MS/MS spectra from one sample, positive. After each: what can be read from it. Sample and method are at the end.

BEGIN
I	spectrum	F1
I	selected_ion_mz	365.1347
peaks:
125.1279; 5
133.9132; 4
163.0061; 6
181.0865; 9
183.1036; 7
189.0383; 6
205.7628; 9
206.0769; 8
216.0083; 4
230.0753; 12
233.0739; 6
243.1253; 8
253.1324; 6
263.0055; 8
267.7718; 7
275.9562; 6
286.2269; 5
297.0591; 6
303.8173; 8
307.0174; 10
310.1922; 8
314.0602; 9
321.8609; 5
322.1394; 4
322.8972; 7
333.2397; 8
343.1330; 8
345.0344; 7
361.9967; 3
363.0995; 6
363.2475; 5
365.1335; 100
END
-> Tentative composition C20H22NaO5+. Another ion of the same compound would help confirm this. Observed at 1.6 min.

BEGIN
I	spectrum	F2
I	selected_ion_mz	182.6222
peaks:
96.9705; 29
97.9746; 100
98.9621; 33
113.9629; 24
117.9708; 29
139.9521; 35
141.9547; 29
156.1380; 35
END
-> Reads as inorganic or metal-containing ion. Estimated probability 0.65. Observed at 2.1 min.

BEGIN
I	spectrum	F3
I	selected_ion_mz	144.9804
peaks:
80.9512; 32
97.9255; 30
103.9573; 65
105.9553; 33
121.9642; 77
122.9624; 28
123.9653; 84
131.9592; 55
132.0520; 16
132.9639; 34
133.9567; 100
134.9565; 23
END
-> Reads as inorganic or metal-containing ion. Estimated probability 0.80. Observed at 8.8 min.

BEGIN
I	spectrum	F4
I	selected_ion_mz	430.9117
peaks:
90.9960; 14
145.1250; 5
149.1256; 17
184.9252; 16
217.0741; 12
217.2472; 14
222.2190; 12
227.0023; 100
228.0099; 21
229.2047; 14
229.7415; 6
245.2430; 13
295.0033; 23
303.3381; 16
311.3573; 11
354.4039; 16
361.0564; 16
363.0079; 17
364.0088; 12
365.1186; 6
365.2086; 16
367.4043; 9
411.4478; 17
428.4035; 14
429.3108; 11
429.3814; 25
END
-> Reads as inorganic or metal-containing ion. A better scan would help confirm this. Estimated probability 0.57. Observed at 9.3 min.

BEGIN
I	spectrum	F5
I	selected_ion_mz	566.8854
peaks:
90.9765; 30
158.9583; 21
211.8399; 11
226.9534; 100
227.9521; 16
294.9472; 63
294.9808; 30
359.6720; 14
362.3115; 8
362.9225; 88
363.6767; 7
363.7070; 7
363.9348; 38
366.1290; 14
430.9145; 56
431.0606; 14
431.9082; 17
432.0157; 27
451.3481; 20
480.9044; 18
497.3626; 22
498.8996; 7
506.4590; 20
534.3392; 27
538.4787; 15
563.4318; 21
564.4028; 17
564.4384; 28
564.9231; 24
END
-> Reads as inorganic or metal-containing ion. Estimated probability 0.65. Observed at 9.6 min.

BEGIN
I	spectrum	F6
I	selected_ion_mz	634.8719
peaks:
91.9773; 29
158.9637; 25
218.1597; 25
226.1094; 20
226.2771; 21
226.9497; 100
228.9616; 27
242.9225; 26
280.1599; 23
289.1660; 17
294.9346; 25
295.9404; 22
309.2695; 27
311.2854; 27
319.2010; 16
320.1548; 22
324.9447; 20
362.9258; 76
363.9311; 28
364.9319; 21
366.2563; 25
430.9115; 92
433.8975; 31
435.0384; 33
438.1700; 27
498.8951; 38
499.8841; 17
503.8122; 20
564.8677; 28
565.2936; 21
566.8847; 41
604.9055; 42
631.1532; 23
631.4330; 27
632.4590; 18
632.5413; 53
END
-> Reads as inorganic or metal-containing ion. Estimated probability 0.65. Observed at 9.8 min.

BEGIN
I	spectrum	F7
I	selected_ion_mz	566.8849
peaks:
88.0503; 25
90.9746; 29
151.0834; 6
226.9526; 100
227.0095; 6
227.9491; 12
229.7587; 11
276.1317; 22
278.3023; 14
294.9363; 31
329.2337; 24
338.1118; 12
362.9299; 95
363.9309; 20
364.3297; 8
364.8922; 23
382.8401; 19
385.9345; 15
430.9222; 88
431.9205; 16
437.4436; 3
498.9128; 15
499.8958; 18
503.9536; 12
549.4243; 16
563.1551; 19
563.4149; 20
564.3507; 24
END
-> Reads as inorganic or metal-containing ion. Estimated probability 0.65. Observed at 10.0 min.

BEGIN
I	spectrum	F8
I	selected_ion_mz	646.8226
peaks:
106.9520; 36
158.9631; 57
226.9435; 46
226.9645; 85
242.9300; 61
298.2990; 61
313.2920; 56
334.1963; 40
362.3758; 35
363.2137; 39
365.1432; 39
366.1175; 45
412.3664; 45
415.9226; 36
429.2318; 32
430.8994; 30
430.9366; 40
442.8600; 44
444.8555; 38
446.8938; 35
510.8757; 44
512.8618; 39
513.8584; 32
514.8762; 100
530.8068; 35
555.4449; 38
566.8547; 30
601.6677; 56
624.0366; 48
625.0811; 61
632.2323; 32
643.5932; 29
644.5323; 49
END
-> Reads as inorganic or metal-containing ion. Estimated probability 0.65. Observed at 10.0 min.

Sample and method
Species: Homo sapiens
Instrument: maXis
Method: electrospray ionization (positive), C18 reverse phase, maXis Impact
Clinical group: healthy
Material: skin swab
Extract: ethanol-water (1:1)
Title: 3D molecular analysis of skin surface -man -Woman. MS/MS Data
